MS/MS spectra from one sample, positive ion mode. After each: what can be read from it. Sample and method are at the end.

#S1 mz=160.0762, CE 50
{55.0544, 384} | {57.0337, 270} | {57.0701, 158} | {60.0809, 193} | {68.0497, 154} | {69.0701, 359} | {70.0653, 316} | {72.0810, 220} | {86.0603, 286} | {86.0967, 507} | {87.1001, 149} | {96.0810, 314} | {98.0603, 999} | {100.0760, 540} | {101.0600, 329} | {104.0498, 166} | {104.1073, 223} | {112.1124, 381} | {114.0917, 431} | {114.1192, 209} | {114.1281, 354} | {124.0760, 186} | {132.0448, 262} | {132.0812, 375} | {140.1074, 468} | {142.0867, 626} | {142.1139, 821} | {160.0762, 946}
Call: The ion is C10H10NO+. This scan alone may not settle the call.

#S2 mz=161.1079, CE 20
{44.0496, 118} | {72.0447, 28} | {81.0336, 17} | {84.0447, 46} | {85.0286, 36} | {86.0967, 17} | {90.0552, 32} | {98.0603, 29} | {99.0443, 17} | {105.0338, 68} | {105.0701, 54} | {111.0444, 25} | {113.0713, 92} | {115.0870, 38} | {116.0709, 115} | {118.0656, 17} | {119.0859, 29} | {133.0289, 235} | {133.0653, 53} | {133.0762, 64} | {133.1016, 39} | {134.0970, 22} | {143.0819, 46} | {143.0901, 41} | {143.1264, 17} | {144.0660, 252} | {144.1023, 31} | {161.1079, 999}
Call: Losses from the precursor: C2H4 to 133.0762. Low-mass fragments fit 134.0970 C9H12N+, 133.1016 C10H13+, 119.0859 C9H11+, 118.0656 C8H8N+, 105.0701 C8H9+. Formula: undetermined. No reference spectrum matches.

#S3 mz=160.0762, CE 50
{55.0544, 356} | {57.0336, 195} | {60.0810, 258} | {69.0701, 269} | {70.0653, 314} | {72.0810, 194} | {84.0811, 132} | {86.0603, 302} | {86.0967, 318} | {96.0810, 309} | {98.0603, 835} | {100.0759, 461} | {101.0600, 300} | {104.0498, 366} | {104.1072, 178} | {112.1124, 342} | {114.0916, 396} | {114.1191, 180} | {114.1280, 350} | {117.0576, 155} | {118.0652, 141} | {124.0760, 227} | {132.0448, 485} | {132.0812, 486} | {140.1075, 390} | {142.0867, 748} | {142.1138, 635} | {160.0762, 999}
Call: The ion is C10H10NO+. This scan alone may not settle the call.

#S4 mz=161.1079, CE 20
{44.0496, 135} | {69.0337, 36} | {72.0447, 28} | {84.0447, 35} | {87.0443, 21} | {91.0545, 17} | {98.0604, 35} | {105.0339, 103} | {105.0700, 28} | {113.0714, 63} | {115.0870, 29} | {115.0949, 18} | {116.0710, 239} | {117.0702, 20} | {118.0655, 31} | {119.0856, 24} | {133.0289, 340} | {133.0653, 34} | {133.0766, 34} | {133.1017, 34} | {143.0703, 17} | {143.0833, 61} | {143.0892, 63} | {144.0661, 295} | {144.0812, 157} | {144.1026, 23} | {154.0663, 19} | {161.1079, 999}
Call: C10H13N2+; most likely C10H12N2 as [M+H]+. No structure assigned.

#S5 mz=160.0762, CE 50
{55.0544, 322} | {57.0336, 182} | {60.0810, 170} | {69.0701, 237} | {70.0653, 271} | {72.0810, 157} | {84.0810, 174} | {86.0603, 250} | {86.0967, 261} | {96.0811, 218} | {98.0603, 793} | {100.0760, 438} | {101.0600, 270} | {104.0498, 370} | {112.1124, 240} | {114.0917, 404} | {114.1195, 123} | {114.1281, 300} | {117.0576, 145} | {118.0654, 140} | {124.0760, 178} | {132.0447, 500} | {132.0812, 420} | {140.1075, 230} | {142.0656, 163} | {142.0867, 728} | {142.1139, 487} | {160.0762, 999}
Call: The ion is C10H10NO+. This scan alone may not settle the call.

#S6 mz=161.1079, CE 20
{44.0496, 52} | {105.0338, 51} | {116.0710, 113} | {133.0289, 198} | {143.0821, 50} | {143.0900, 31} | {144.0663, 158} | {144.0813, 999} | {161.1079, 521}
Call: Losses from the precursor: NH3 to 144.0813. Formula candidates: C10H13N2+ (40% of fragment height). If right, neutral C10H12N2, [M+H]+. If C10H13N2+: peaks explained: 144.0813 C10H10N+, 44.0496 C2H6N+. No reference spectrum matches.

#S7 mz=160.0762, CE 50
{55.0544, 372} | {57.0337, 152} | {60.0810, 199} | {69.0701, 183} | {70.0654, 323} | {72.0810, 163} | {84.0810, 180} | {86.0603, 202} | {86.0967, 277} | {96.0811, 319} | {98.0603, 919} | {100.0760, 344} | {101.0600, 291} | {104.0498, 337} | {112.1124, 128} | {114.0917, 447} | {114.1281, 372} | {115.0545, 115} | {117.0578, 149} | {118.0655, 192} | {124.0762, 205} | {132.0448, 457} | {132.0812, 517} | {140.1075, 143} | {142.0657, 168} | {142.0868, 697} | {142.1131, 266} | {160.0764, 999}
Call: The ion is C10H10NO+. This scan alone may not settle the call.

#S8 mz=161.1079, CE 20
{133.0288, 34} | {144.0812, 999} (C10H10N+ loss of NH3) | {161.1078, 124} (precursor)
Call: [M+H]+ of C10H12N2; best candidate, uncertain: Tryptamine, NCCc1c[nH]c2ccccc12.
Chance of each structure for C10H12N2 [M+H]+: 69% Tryptamine, NCCc1c[nH]c2ccccc12; 31% something else

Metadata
Mass spectrometer: Thermo Orbitrap Exploris 480
Clinical group: healthy control
Material: feces
Extract: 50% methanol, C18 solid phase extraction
Sample: sample source: Fecal sample; condition: Control; chromatography: Reversed phase; CORTECS UPLC T3 (50 x 2.1mm, 1.6um)
Study: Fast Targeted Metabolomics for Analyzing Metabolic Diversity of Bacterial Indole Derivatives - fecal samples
